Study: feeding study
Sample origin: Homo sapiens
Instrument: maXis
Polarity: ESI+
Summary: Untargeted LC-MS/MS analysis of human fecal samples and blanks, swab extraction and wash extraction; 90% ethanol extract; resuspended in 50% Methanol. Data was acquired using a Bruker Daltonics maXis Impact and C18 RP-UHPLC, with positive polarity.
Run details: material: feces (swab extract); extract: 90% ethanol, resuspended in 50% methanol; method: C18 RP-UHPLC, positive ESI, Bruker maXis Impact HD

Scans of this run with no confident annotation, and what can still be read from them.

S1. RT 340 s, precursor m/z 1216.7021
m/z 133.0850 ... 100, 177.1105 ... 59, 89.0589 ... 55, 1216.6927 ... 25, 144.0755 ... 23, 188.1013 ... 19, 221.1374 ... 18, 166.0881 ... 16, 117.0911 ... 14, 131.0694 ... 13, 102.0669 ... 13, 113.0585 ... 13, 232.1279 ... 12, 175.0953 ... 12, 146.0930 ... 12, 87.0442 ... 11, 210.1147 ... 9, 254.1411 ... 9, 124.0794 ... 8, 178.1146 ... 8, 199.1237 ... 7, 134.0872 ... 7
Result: Low-mass fragments fit 144.0755 C5H10N3O2+, 89.0589 C4H9O2+, 87.0442 C4H7O2+. Commonly read as 89.0589 (polyethylene glycol unit), though other structures fit. Formula: undetermined. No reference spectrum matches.

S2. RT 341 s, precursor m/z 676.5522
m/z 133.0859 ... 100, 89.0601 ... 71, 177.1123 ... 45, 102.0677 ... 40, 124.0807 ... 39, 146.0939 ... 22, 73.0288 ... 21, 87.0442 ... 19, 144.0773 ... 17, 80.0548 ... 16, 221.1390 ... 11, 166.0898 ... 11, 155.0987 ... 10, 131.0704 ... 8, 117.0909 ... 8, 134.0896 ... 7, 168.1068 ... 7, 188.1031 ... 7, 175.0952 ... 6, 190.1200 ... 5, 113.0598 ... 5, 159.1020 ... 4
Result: Low-mass fragments fit 89.0601 C4H9O2+, 87.0442 C4H7O2+, 73.0288 C3H5O2+. Commonly read as 89.0601 (polyethylene glycol unit), though other structures fit. Formula: undetermined. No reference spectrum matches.

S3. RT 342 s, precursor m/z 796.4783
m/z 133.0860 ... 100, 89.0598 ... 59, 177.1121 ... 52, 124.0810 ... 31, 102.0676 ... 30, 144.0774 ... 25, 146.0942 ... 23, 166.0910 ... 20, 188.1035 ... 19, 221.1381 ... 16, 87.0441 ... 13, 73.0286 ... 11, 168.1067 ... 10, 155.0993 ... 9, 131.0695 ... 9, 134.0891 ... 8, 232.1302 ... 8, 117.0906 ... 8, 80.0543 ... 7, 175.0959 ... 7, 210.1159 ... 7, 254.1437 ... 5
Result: Low-mass fragments fit 89.0598 C4H9O2+, 87.0441 C4H7O2+, 73.0286 C3H5O2+. Commonly read as 89.0598 (polyethylene glycol unit), though other structures fit. Formula: undetermined. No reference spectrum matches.
